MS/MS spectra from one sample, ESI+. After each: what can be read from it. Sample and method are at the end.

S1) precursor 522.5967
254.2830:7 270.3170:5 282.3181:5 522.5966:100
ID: Ion formula C36H76N+; adduct and structure open. It comes off at 703 s.

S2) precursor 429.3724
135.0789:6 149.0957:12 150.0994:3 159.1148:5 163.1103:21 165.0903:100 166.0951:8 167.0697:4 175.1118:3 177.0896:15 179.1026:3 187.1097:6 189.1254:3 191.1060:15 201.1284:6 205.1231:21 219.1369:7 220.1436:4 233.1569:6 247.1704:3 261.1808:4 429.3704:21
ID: Ion C29H49O2+, likely [M+H]+ of C29H48O2; structure open. Class: Prenol lipids. Confidence 0.72. It comes off at 640 s.
Fragment ions: 135.0789 = C9H11O+ | 149.0957 = C10H13O+ | 163.1103 = C11H15O+ | 165.0903 = C10H13O2+ | 177.0896 = C11H13O2+ | 191.1060 = C12H15O2+ | 219.1369 = C14H19O2+ | 429.3704 = precursor
Candidates for C29H48O2 [M+H]+, with the chance of each: C=C(C)CCCC(C)CCCC(C)CCCC1(C)CCc2c(C)c(O)c(C)c(C)c2O1: 0.30 | C=C(C)C(CCC(C)CCCC(C)C)CCC1(C)CCc2c(C)c(O)c(C)c(C)c2O1: 0.03 | something else: 0.67

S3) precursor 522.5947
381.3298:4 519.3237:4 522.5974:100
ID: Tentative composition C36H76N+. This scan alone may not settle the call. It comes off at 705 s.

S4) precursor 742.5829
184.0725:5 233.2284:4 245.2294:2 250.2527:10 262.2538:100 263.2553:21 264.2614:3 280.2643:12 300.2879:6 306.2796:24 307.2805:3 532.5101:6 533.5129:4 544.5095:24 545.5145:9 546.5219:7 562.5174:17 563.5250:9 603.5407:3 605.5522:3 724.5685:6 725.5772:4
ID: Ion formula C42H80NO9+; adduct and structure open. This scan alone may not settle the call. It comes off at 630 s.

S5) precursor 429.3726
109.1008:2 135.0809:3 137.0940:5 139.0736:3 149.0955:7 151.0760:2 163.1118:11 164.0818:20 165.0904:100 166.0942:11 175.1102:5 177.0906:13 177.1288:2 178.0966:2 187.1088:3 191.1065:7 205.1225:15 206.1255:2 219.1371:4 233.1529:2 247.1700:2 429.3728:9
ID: Ion C29H49O2+, likely [M+H]+ of C29H48O2; structure open. Class: Prenol lipids. Confidence 0.74. It comes off at 669 s.
Fragment ions: 149.0955 = C10H13O+ | 163.1118 = C11H15O+ | 164.0818 = C10H12O2+• | 165.0904 = C10H13O2+ | 175.1102 = C12H15O+ | 177.0906 = C11H13O2+ | 191.1065 = C12H15O2+ | 205.1225 = C13H17O2+ | 219.1371 = C14H19O2+ | 429.3728 = precursor
Candidates for C29H48O2 [M+H]+, with the chance of each: C=C(C)CCCC(C)CCCC(C)CCCC1(C)CCc2c(C)c(O)c(C)c(C)c2O1: 0.30 | C=C(C)C(CCC(C)CCCC(C)C)CCC1(C)CCc2c(C)c(O)c(C)c(C)c2O1: 0.03 | something else: 0.67

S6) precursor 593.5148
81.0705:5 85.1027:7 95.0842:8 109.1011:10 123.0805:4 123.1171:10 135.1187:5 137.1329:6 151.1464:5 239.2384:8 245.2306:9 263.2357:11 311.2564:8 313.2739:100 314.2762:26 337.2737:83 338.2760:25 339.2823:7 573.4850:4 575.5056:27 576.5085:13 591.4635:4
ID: Ranked ion formulas (unconfirmed): C37H69O5+, score 0.94. Top candidate: [M+H]+ of C37H68O5. Assuming C37H69O5+: peaks explained: 337.2737 C21H37O3+, 313.2739 C19H37O3+, 311.2564 C19H35O3+, 263.2357 C18H31O+, 123.1171 C9H15+, 123.0805 C8H11O+, 109.1011 C8H13+, 95.0842 C7H11+, 81.0705 C6H9+. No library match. It comes off at 611 s.

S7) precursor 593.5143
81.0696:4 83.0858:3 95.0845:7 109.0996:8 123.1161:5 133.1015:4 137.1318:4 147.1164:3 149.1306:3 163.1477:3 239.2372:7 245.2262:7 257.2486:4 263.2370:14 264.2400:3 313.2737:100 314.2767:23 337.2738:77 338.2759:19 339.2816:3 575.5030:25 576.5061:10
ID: Tentative composition C37H69O5+. It comes off at 637 s.
Fragment ions: 95.0845 = C7H11+ | 123.1161 = C9H15+ | 239.2372 = C16H31O+ | 245.2262 = C18H29+ | 263.2370 = C18H31O+ | 313.2737 = C19H37O3+ | 337.2738 = C21H37O3+ | 575.5030 = C37H67O4+ loss of H2O

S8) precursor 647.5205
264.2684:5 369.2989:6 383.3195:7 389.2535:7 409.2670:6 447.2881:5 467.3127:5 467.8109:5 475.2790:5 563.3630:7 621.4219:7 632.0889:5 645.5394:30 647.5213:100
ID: Tentative composition C38H72NaO6+. This scan alone may not settle the call. It comes off at 688 s.

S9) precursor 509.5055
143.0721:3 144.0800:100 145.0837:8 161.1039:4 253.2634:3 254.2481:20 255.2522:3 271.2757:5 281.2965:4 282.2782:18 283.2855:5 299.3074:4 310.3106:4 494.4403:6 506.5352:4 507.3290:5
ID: Ion formula C32H65N2O2+; adduct and structure open. This scan alone may not settle the call. It comes off at 671 s.

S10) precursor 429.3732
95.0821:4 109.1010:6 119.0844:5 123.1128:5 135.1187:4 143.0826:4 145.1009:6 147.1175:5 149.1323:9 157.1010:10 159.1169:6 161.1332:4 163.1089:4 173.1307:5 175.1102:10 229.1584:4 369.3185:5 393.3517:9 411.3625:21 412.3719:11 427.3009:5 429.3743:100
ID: Precursor loses 2 H2O to 393.3517. Fragments with one fitting formula: 159.1169 C12H15+, 157.1010 C12H13+, 149.1323 C11H17+, 145.1009 C11H13+, 119.0844 C9H11+, 109.1010 C8H13+. No formula scored well. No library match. It comes off at 598 s.

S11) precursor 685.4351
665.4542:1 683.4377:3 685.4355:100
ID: Tentative composition C42H63NaO4P+. This ion alone may not settle the call. It comes off at 706 s.

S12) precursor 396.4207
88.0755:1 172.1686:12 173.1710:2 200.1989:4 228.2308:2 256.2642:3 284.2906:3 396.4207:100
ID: [M+H]+ of C26H53NO; a weak lead is N-octyloctadecanamide, CCCCCCCCCCCCCCCCCC(=O)NCCCCCCCC or something close to it. Class: Fatty Acyls. Confidence 0.52. It comes off at 651 s.
Fragment ions: 88.0755 = C4H10NO+ | 172.1686 = C10H22NO+ | 200.1989 = C12H26NO+ | 228.2308 = C14H30NO+ | 396.4207 = precursor
Candidates for C26H53NO [M+H]+, with the chance of each: N-octyloctadecanamide, CCCCCCCCCCCCCCCCCC(=O)NCCCCCCCC: 0.13 | N-hexadecyldecanamide, CCCCCCCCCCCCCCCCNC(=O)CCCCCCCCC: 0.12 | 16-methyl-N-octylheptadecanamide, CCCCCCCCNC(=O)CCCCCCCCCCCCCCC(C)C: 0.07 | N,N-dioctyldecanamide, CCCCCCCCCC(=O)N(CCCCCCCC)CCCCCCCC: 0.04 | something else: 0.64

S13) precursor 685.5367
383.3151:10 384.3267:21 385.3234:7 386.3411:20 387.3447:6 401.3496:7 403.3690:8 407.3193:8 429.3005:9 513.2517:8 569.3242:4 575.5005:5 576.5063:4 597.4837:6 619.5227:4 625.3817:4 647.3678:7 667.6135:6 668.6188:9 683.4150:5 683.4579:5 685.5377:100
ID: Ion formula C41H74NaO6+; adduct and structure open. This scan alone may not settle the call. It comes off at 665 s.

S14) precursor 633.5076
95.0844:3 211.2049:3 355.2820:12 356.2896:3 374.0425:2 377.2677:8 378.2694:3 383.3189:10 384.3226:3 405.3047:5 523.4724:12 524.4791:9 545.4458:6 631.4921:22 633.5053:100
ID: Ion formula C37H70NaO6+; adduct and structure open. This scan alone may not settle the call. It comes off at 644 s.

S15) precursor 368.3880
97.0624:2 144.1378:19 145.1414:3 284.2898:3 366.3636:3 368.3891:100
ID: Ion formula C24H50NO+; adduct and structure open. Confidence 0.92. It comes off at 621 s.
Fragment ions: 144.1378 = C8H18NO+ | 368.3891 = precursor
Candidates, with the chance of each: cethexonium, CCCCCCCCCCCCCCCC[N+](C)(C)C1CCCCC1O as [M]+: 0.30 | N-hexadecyloctanamide, CCCCCCCCCCCCCCCCNC(=O)CCCCCCC as [M+H]+: 0.06 | N-hexyloctadecanamide, CCCCCCCCCCCCCCCCCC(=O)NCCCCCC as [M+H]+: 0.06 | something else: 0.58

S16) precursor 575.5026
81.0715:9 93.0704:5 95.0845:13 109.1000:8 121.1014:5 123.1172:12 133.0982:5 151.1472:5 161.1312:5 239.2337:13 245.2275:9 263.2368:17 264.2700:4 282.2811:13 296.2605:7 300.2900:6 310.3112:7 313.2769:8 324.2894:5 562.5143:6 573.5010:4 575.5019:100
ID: Tentative composition C37H67O4+. It comes off at 638 s.

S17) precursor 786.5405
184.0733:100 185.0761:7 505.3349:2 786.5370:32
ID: Tentative composition C46H77NO7P+. This scan alone may not settle the call. Confidence 0.62. It comes off at 609 s.
Fragment ions: 184.0733 = C5H15NO4P+ | 786.5370 = precursor

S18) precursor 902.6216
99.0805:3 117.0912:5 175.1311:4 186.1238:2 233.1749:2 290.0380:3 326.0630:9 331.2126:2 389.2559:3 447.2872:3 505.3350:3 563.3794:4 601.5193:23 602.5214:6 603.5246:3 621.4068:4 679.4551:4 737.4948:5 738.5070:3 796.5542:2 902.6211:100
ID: Fragments with one fitting formula: 117.0912 C6H13O2+, 99.0805 C6H11O+. No formula scored well. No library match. It comes off at 657 s.

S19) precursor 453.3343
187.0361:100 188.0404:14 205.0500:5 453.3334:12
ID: Tentative composition C28H46NaO3+. Confidence 0.58. It comes off at 643 s.
Fragment ions: 187.0361 = C9H8NaO3+ | 453.3334 = precursor
Candidates for C28H46O3 [M+Na]+, with the chance of each: Cc1c(O)cc2c(c1C=O)OC(C)(CCCC(C)CCCC(C)CCCC(C)C)CC2: 0.11 | Cc1cc(O)c(C=O)c2c1OC(C)(CCCC(C)CCCC(C)CCCC(C)C)CC2: 0.10 | CC(=O)c1c(O)ccc2c1OC(C)(CCCC(C)CCCC(C)CCCC(C)C)CC2: 0.06 | CC(=O)c1cc2c(cc1O)OC(C)(CCCC(C)CCCC(C)CCCC(C)C)CC2: 0.04 | something else: 0.69

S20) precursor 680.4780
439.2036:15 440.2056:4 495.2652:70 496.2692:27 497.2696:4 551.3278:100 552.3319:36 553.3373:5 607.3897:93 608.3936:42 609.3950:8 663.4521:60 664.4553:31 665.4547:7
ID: Likely Tris(2,4-di-tert-butylphenyl)phosphate, CC(C)(C)c1ccc(OP(=O)(Oc2ccc(C(C)(C)C)cc2C(C)(C)C)Oc2ccc(C(C)(C)C)cc2C(C)(C)C)c(C(C)(C)C)c1 (C42H63O4P, [M+NH4]+). Class: Organic phosphoric acids and derivatives. Confidence 0.80. It comes off at 708 s.
Fragment ions: 439.2036 = C26H32O4P+ | 495.2652 = C30H40O4P+ | 551.3278 = C34H48O4P+ | 607.3897 = C38H56O4P+ loss of C4H11N | 663.4521 = C42H64O4P+ loss of NH3 | 664.4553 = C42H65O4P+•
Candidates for C42H63O4P [M+NH4]+, with the chance of each: Tris(2,4-di-tert-butylphenyl)phosphate, CC(C)(C)c1ccc(OP(=O)(Oc2ccc(C(C)(C)C)cc2C(C)(C)C)Oc2ccc(C(C)(C)C)cc2C(C)(C)C)c(C(C)(C)C)c1: 0.80 | something else: 0.20

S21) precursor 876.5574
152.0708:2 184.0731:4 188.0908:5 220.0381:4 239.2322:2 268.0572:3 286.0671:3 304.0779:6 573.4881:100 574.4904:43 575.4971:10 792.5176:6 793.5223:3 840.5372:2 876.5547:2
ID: Tentative composition C45H83NO13P+. This ion alone may not settle the call. Confidence 0.65. It comes off at 613 s.
Fragment ions: 188.0908 = C8H14NO4+ | 304.0779 = C8H19NO9P+ | 573.4881 = C37H65O4+ | 792.5176 = C44H75NO9P+ loss of CH8O4 | 876.5547 = precursor

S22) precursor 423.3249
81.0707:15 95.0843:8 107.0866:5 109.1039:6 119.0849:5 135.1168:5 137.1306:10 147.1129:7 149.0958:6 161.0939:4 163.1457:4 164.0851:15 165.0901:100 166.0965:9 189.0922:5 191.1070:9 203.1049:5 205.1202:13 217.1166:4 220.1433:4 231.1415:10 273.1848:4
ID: Tentative composition C29H43O2+. This scan alone may not settle the call. Confidence 0.83. It comes off at 607 s.
Fragment ions: 95.0843 = C7H11+ | 119.0849 = C9H11+ | 135.1168 = C10H15+ | 149.0958 = C10H13O+ | 165.0901 = C10H13O2+ | 203.1049 = C13H15O2+ | 273.1848 = C18H25O2+
Candidates, with the chance of each: Vatiquinone, CC(C)=CCCC(C)=CCCC(C)=CCCC(C)(O)CCC1=C(C)C(=O)C(C)=C(C)C1=O as [M+H-H2O]+: 0.23 | CC(C)=CCCC(C)=CC=CC(C)=CCCC1(C)CCc2c(C)c(O)c(C)c(C)c2O1 as [M+H]+: 0.07 | something else: 0.70

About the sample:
Source given for the study: food metagenome
MS platform: maXis
Sample metadata: extract: ethanol-water; material: food; method: C18 reverse phase, positive ESI, maXis Impact HD
Data set: GFOP - Food - Plate1-26;28
